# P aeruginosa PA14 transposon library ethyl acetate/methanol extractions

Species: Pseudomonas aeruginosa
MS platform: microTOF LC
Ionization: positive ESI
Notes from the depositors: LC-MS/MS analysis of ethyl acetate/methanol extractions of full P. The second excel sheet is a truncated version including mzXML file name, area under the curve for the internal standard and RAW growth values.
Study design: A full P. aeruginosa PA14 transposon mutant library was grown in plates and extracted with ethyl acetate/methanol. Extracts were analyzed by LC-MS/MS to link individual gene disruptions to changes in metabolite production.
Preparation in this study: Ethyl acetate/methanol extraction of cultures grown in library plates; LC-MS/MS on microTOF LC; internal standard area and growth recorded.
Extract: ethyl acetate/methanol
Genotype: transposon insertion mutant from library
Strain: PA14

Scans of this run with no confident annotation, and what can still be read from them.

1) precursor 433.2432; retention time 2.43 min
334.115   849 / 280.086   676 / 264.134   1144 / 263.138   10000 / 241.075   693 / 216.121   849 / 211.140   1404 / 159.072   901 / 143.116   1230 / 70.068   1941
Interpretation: Best ion formula, uncertain: C22H33N4O5+.
Annotated peaks: m/z 264.134 C13H18N3O3+; m/z 211.140 C6H19N4O4+; m/z 143.116 C7H15N2O+
Possible structures for C22H32N4O5 [M+H]+ (probability): CC(N)C(=O)NC(C(=O)N1CCCC1C(=O)NC(Cc1ccccc1)C(=O)O)C(C)C 0.22; CC(C)CC(NC(=O)CN)C(=O)N1CCCC1C(=O)NC(Cc1ccccc1)C(=O)O (in silico) 0.03; CCC(C)C(NC(=O)CN)C(=O)N1CCCC1C(=O)NC(Cc1ccccc1)C(=O)O (in silico) 0.03; none of these 0.72

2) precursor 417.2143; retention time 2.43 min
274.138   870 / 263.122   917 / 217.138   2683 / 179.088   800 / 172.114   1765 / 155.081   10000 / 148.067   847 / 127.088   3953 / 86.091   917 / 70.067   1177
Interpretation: Best ion formula, uncertain: C21H29N4O5+.
Annotated peaks: m/z 274.138 C11H20N3O5+; m/z 172.114 C12H14N+; m/z 155.081 C7H11N2O2+; m/z 127.088 C6H11N2O+; m/z 70.067 C4H8N+
Possible structures for C21H28N4O5 [M+H]+ (probability): NCC(=O)N1CCCC1C(=O)NC(Cc1ccccc1)C(=O)N1CCCC1C(=O)O (in silico) 0.11; none of these 0.89

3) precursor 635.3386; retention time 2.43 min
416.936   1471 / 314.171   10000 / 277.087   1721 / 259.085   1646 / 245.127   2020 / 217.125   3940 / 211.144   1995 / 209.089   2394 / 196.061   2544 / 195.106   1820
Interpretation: Best ion formula, uncertain: C30H47N6O9+. This scan alone may not settle the call.
Annotated peaks: m/z 314.171 C14H24N3O5+; m/z 211.144 C11H19N2O2+; m/z 209.089 C5H13N4O5+

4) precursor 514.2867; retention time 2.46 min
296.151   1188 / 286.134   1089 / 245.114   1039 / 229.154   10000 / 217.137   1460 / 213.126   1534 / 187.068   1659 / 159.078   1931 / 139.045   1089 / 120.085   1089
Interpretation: C23H40N5O8+; most likely C23H39N5O8 as [M+H]+. No structure assigned. This scan alone may not settle the call.
Annotated peaks: m/z 296.151 C15H22NO5+; m/z 286.134 C7H20N5O7+; m/z 229.154 C11H21N2O3+; m/z 213.126 C15H17O+; m/z 159.078 C6H11N2O3+

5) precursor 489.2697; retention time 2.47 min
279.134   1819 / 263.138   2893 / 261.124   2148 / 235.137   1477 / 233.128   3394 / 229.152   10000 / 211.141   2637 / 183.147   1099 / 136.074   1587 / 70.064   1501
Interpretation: Best ion formula, uncertain: C25H37N4O6+. This scan alone may not settle the call.
Annotated peaks: m/z 279.134 C14H19N2O4+; m/z 233.128 C13H17N2O2+; m/z 211.141 C6H19N4O4+; m/z 183.147 C10H19N2O+; m/z 70.064 C4H8N+

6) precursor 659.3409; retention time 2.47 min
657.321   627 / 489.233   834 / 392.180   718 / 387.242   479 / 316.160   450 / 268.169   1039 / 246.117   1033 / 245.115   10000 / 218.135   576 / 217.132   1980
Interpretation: [M+H]+ of C32H46N6O9; probably CC(NC(=O)C(N)C(C)C)C(=O)N1CCCC1C(=O)NC(Cc1ccccc1)C(=O)N1CCCC1C(=O)NC(CCC(=O)O)C(=O)O or a near isomer.
Annotated peaks: m/z 268.169 C18H22NO+
Possible structures for C32H46N6O9 [M+H]+ (probability): CC(NC(=O)C(N)C(C)C)C(=O)N1CCCC1C(=O)NC(Cc1ccccc1)C(=O)N1CCCC1C(=O)NC(CCC(=O)O)C(=O)O 0.77; none of these 0.23

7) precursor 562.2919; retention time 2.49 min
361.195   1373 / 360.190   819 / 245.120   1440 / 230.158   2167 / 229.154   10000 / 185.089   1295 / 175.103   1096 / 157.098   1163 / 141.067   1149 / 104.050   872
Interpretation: C24H44N5O8S+; most likely C24H43N5O8S as [M+H]+. No structure assigned. This scan alone may not settle the call.
Annotated peaks: m/z 229.154 C11H21N2O3+; m/z 157.098 C7H13N2O2+; m/z 141.067 C6H9N2O2+; m/z 104.050 C7H6N+

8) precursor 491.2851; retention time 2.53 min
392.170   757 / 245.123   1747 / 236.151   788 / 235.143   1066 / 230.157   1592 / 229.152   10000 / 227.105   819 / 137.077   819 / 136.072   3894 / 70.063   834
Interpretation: Best ion formula, uncertain: C25H39N4O6+.
Annotated peaks: m/z 245.123 C9H17N4O4+; m/z 236.151 C10H22NO5+; m/z 235.143 C13H19N2O2+; m/z 229.152 C11H21N2O3+; m/z 136.072 C3H10N3O3+; m/z 70.063 C4H8N+
Possible structures for C25H38N4O6 [M+H]+ (probability): tyrosyl-l-valyl-l-prolyl-l-leucine, CC(C)CC(NC(=O)C1CCCN1C(=O)C(NC(=O)C(N)Cc1ccc(O)cc1)C(C)C)C(=O)O 0.32; none of these 0.68

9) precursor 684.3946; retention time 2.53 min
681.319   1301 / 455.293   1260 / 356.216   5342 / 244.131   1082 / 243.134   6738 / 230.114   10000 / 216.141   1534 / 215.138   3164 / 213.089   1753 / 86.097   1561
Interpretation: C31H54N7O10+; most likely C31H53N7O10 as [M+H]+. No structure assigned.
Annotated peaks: m/z 215.138 C10H19N2O3+; m/z 86.097 C5H12N+

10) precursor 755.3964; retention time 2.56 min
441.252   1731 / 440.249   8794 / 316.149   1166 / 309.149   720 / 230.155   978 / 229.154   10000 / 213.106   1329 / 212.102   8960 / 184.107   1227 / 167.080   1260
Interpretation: C33H55N8O12+; most likely C33H54N8O12 as [M+H]+. No structure assigned.
Annotated peaks: m/z 212.102 C9H14N3O3+; m/z 184.107 C8H14N3O2+

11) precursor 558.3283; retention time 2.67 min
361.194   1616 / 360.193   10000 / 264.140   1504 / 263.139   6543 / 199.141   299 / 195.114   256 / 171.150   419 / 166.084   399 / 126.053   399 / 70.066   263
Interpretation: [M+H]+ of C29H43N5O6; probably CC(C)C(N)C(=O)NC(C(=O)N1CCCC1C(=O)N1CCCC1C(=O)NC(Cc1ccccc1)C(=O)O)C(C)C or a near isomer. Class: Polypeptides.
Annotated peaks: m/z 360.193 C19H26N3O4+; m/z 263.139 C14H19N2O3+; m/z 171.150 C9H19N2O+
Possible structures for C29H43N5O6 [M+H]+ (probability): CC(C)C(N)C(=O)NC(C(=O)N1CCCC1C(=O)N1CCCC1C(=O)NC(Cc1ccccc1)C(=O)O)C(C)C 0.78; none of these 0.22

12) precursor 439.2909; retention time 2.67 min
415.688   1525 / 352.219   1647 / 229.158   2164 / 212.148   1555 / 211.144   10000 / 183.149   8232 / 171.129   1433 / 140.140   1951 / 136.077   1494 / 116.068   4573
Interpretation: C22H39N4O5+; most likely C22H38N4O5 as [M+H]+. No structure assigned. Class: Polypeptides. This scan alone may not settle the call.
Annotated peaks: m/z 229.158 C16H21O+; m/z 211.144 C11H19N2O2+; m/z 183.149 C10H19N2O+; m/z 136.077 C8H10NO+
Possible structures for C22H38N4O5 [M+H]+ (probability): CCC(C)C(N)C(=O)N1CCCC1C(=O)NC(CC(C)C)C(=O)N1CCCC1C(=O)O (in silico) 0.06; CC(C)CC(N)C(=O)N1CCCC1C(=O)NC(CC(C)C)C(=O)N1CCCC1C(=O)O (in silico) 0.06; CCC(C)C(NC(=O)C1CCCN1C(=O)C(N)CC(C)C)C(=O)N1CCCC1C(=O)O (in silico) 0.04; none of these 0.84

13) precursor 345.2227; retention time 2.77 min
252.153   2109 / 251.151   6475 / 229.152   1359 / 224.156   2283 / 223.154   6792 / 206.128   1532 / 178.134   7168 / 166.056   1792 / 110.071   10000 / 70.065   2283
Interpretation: Likely magnesium adduct ion: MgC13H34N2O5Na+.

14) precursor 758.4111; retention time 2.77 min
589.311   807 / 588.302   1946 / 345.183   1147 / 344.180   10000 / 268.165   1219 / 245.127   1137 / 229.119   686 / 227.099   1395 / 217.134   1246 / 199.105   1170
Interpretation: C37H56N7O10+; most likely C37H55N7O10 as [M+H]+. No structure assigned. Class: Carboxylic acids and derivatives.
Annotated peaks: m/z 227.099 C5H15N4O6+; m/z 217.134 C13H17N2O+; m/z 199.105 C4H15N4O5+
Possible structures for C37H55N7O10 [M+H]+ (probability): CC(NC(=O)C(N)C(C)C)C(=O)N1CCCC1C(=O)NC(Cc1ccccc1)C(=O)N1CCCC1C(=O)NC(CCC(=O)O)C(=O)NC(C(=O)O)C(C)C (in silico) 0.22; none of these 0.78

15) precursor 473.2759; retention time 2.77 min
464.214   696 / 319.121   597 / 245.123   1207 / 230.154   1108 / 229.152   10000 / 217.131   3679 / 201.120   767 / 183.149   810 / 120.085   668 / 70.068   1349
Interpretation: C25H37N4O5+; most likely C25H36N4O5 as [M+H]+. No structure assigned. Class: Polypeptides. This scan alone may not settle the call.
Annotated peaks: m/z 245.123 C9H17N4O4+; m/z 229.152 C11H21N2O3+; m/z 183.149 C10H19N2O+
Possible structures for C25H36N4O5 [M+H]+ (probability): CCC(C)C(NC(=O)C1CCCN1C(=O)C(Cc1ccccc1)NC(=O)C1CCCN1)C(=O)O (in silico) 0.15; CC(C)CC(NC(=O)C1CCCN1C(=O)C(Cc1ccccc1)NC(=O)C1CCCN1)C(=O)O (in silico) 0.03; none of these 0.82

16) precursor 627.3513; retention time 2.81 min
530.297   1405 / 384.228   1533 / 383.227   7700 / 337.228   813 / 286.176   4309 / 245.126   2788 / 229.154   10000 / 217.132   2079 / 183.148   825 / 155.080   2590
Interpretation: Tentatively Isoleucine, L-prolyl-phenylalanyl-prolylglycyl-prolyl-, CCC(C)C(NC(=O)C1CCCN1C(=O)CNC(=O)C1CCCN1C(=O)C(Cc1ccccc1)NC(=O)C1CCCN1)C(=O)O or a related isomer (C32H46N6O7, [M+H]+).
Annotated peaks: m/z 530.297 C27H40N5O6+ (C5H7NO lost); m/z 337.228 C22H29N2O+; m/z 286.176 C13H24N3O4+; m/z 229.154 C11H21N2O3+; m/z 155.080 C7H11N2O2+
Possible structures for C32H46N6O7 [M+H]+ (probability): Isoleucine, L-prolyl-phenylalanyl-prolylglycyl-prolyl-, CCC(C)C(NC(=O)C1CCCN1C(=O)CNC(=O)C1CCCN1C(=O)C(Cc1ccccc1)NC(=O)C1CCCN1)C(=O)O 0.69; CC(C)CC(NC(=O)C1CCCN1C(=O)CNC(=O)C1CCCN1C(=O)C(Cc1ccccc1)NC(=O)C1CCCN1)C(=O)O (in silico) 0.03; none of these 0.28

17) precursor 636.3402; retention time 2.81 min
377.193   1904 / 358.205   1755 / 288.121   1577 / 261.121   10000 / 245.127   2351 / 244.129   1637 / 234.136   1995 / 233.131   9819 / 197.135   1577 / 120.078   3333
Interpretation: Best ion formula, uncertain: C34H46N5O7+.
Annotated peaks: m/z 245.127 C14H17N2O2+; m/z 244.129 C10H18N3O4+
Possible structures for C34H45N5O7 [M+H]+ (probability): CCC(C)C(NC(=O)C1CCCN1C(=O)C(N)Cc1ccc(O)cc1)C(=O)N1CCCC1C(=O)NC(Cc1ccccc1)C(=O)O 0.22; CCC(C)C(NC(=O)C1CCCN1C(=O)C(Cc1ccccc1)NC(=O)C1CCCN1C(=O)C(N)Cc1ccc(O)cc1)C(=O)O 0.09; none of these 0.69

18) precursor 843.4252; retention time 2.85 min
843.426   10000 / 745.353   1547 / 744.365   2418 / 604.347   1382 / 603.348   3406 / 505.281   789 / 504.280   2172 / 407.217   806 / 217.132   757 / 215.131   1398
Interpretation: C38H60N8NaO12+; most likely C38H60N8O12 as [M+Na]+. No structure assigned. This ion alone may not settle the call.

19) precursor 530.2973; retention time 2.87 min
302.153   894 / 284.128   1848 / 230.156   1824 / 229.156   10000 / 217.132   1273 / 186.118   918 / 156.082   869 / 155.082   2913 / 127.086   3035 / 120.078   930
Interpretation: Tentatively CCC(C)C(NC(=O)C1CCCN1C(=O)C(Cc1ccccc1)NC(=O)C1CCCN1C(=O)CN)C(=O)O or a related isomer (C27H39N5O6, [M+H]+).
Annotated peaks: m/z 302.153 C16H20N3O3+; m/z 284.128 C17H18NO3+; m/z 230.156 C15H20NO+; m/z 155.082 C7H11N2O2+; m/z 127.086 C6H11N2O+
Possible structures for C27H39N5O6 [M+H]+ (probability): CCC(C)C(NC(=O)C1CCCN1C(=O)C(Cc1ccccc1)NC(=O)C1CCCN1C(=O)CN)C(=O)O 0.28; CC(C)CC(NC(=O)C1CCCN1C(=O)C(Cc1ccccc1)NC(=O)C1CCCN1C(=O)CN)C(=O)O 0.17; none of these 0.55

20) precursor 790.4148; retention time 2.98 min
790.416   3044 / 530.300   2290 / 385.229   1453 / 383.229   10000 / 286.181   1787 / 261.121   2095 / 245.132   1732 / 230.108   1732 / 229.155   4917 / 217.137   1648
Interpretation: Tentatively CCC(C)C(NC(=O)C1CCCN1C(=O)CNC(=O)C1CCCN1C(=O)C(Cc1ccccc1)NC(=O)C1CCCN1C(=O)C(N)Cc1ccc(O)cc1)C(=O)O or a related isomer (C41H55N7O9, [M+H]+).
Annotated peaks: m/z 790.416 C41H56N7O9+ precursor; m/z 245.132 C19H17+; m/z 229.155 C11H21N2O3+
Possible structures for C41H55N7O9 [M+H]+ (probability): CCC(C)C(NC(=O)C1CCCN1C(=O)CNC(=O)C1CCCN1C(=O)C(Cc1ccccc1)NC(=O)C1CCCN1C(=O)C(N)Cc1ccc(O)cc1)C(=O)O 0.54; CCC(C)C(NC(=O)C1CCCN1C(=O)C(Cc1ccccc1)NC(=O)C1CCCN1C(=O)CNC(=O)C1CCCN1C(=O)C(N)Cc1ccc(O)cc1)C(=O)O 0.06; none of these 0.40

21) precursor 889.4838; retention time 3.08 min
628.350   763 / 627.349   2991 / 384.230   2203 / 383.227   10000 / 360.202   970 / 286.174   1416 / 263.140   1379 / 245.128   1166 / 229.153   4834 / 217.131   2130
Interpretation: Tentatively CCC(C)C(NC(=O)C1CCCN1C(=O)CNC(=O)C1CCCN1C(=O)C(Cc1ccccc1)NC(=O)C1CCCN1C(=O)C(Cc1ccc(O)cc1)NC(=O)C(N)C(C)C)C(=O)O or a related isomer (C46H64N8O10, [M+H]+).
Annotated peaks: m/z 263.140 C14H19N2O3+
Possible structures for C46H64N8O10 [M+H]+ (probability): CCC(C)C(NC(=O)C1CCCN1C(=O)CNC(=O)C1CCCN1C(=O)C(Cc1ccccc1)NC(=O)C1CCCN1C(=O)C(Cc1ccc(O)cc1)NC(=O)C(N)C(C)C)C(=O)O 0.38; none of these 0.62

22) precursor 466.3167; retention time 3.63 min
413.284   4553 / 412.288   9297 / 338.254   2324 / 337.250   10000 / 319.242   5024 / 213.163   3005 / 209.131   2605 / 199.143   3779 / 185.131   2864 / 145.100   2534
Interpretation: Likely glycocholic acid, CC(CCC(=O)NCC(=O)O)C1CCC2C3C(O)CC4CC(O)CCC4(C)C3CC(O)C12C (C26H43NO6, [M+H]+). Class: Steroids and steroid derivatives.
Annotated peaks: m/z 412.288 C26H38NO3+ (3 H2O lost); m/z 337.250 C24H33O+; m/z 319.242 C24H31+; m/z 213.163 C16H21+; m/z 209.131 C16H17+; m/z 185.131 C14H17+; m/z 145.100 C11H13+
Possible structures for C26H43NO6 [M+H]+ (probability): glycocholic acid, CC(CCC(=O)NCC(=O)O)C1CCC2C3C(O)CC4CC(O)CCC4(C)C3CC(O)C12C 0.80; CC(CCC(=O)NCC(=O)O)C1CCC2C3(O)CCC4CC(O)CCC4(C)C3CC(O)C12C 0.06; none of these 0.14

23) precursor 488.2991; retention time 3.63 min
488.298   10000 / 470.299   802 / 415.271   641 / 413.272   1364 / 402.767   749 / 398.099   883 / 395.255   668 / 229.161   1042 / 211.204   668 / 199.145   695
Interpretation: [M+Na]+ of C26H43NO6; probably glycocholic acid, CC(CCC(=O)NCC(=O)O)C1CCC2C3C(O)CC4CC(O)CCC4(C)C3CC(O)C12C or a near isomer. This scan alone may not settle the call.
Annotated peaks: m/z 488.298 C26H43NNaO6+ precursor; m/z 413.272 C26H37O4+ (H6NNaO2 lost); m/z 211.204 C14H27O+
Possible structures for C26H43NO6 [M+Na]+ (probability): glycocholic acid, CC(CCC(=O)NCC(=O)O)C1CCC2C3C(O)CC4CC(O)CCC4(C)C3CC(O)C12C 0.29; glycohyocholic acid, CC(CCC(=O)NCC(=O)O)C1CCC2C3C(O)C(O)C4CC(O)CCC4(C)C3CCC12C 0.09; CC(CCC(=O)NCC(=O)O)C1CCC2C3(O)CCC4CC(O)CCC4(C)C3CC(O)C12C 0.04; CC(CCC(=O)O)C1CCC2C3C(O)CC4CC(OC(=O)CN)CCC4(C)C3CC(O)C12C 0.03; none of these 0.55

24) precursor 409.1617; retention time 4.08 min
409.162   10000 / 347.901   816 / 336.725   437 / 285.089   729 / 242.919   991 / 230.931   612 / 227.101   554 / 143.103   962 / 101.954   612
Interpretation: Best ion formula, uncertain: C22H26NaO6+. This ion alone may not settle the call.

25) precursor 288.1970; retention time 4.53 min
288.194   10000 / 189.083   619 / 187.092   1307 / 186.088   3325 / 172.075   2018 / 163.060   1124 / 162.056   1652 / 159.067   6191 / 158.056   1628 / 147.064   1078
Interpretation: Ion formula C18H26NO2+; adduct and structure open. This scan alone may not settle the call.
Annotated peaks: m/z 288.194 C18H26NO2+ precursor; m/z 172.075 C11H10NO+; m/z 162.056 C9H8NO2+

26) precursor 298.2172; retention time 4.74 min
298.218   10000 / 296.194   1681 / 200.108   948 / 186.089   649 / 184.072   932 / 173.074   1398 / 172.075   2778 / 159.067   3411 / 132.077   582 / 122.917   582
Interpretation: C20H28NO+; most likely C20H27NO as [M+H]+. No structure assigned.
Annotated peaks: m/z 298.218 C20H28NO+ precursor; m/z 200.108 C13H14NO+ (C7H14 lost); m/z 186.089 C12H12NO+; m/z 172.075 C11H10NO+
Possible structures for C20H27NO [M+H]+ (probability): 2-[(Z)-undec-4-enyl]-1H-quinolin-4-one, CCCCCCC=CCCCc1cc(=O)c2ccccc2[nH]1 0.10; 2-undec-3-enyl-1H-quinolin-4-one, CCCCCCCC=CCCc1cc(=O)c2ccccc2[nH]1 0.05; 3-ethyl-2-non-1-enyl-1H-quinolin-4-one, CCCCCCCC=Cc1[nH]c2ccccc2c(=O)c1CC 0.04; none of these 0.81

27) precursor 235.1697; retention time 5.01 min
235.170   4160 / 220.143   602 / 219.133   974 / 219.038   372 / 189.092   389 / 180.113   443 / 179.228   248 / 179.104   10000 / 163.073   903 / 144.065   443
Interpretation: Best ion formula, uncertain: C15H23O2+. This scan alone may not settle the call. Much of the strong signal is not assigned to this ion.

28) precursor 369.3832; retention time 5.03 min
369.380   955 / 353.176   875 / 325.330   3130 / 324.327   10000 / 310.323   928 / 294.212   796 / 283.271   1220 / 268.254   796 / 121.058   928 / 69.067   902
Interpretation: Tentatively Stearamidopropyl dimethylamine, CCCCCCCCCCCCCCCCCC(=O)NCCCN(C)C or a related isomer (C23H48N2O, [M+H]+).
Annotated peaks: m/z 369.380 C23H49N2O+ precursor; m/z 324.327 C21H42NO+ (C2H7N lost)
Possible structures for C23H48N2O [M+H]+ (probability): Stearamidopropyl dimethylamine, CCCCCCCCCCCCCCCCCC(=O)NCCCN(C)C 0.59; none of these 0.41

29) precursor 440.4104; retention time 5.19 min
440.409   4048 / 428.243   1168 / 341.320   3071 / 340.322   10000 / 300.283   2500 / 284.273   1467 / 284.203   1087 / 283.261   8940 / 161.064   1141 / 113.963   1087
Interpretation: C27H54NO3+; most likely C27H53NO3 as [M+H]+. No structure assigned. This scan alone may not settle the call.
Annotated peaks: m/z 440.409 C27H54NO3+ precursor; m/z 341.320 C25H41+ (C2H13NO3 lost); m/z 340.322 C21H42NO2+; m/z 283.261 C18H35O2+
Possible structures for C27H53NO3 [M+H]+ (probability): CCCCCCCCCCCCCCCC(=O)OCCN1C(C)(C)CC(O)CC1(C)C (in silico) 0.18; none of these 0.82

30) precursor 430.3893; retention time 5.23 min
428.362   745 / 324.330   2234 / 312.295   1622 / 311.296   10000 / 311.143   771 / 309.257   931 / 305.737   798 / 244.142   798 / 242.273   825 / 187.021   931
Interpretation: Best ion formula, uncertain: C25H52NO4+. This scan alone may not settle the call.
Annotated peaks: m/z 324.330 C21H42NO+; m/z 311.296 C20H39O2+
Possible structures (probability): 2-[2-[2-(methylamino)ethoxy]ethoxy]ethyl octadecanoate, CCCCCCCCCCCCCCCCCC(=O)OCCOCCOCCNC as [M+H]+ 0.13; bis(2-hydroxyethyl)-methyl-(2-octadecanoyloxyethyl)azanium, CCCCCCCCCCCCCCCCCC(=O)OCC[N+](C)(CCO)CCO as [M]+ 0.03; CCCCCCCCCCCCCCCCCC(=O)OCCN(C)CCOCCO as [M+H]+ (in silico) 0.03; none of these 0.81
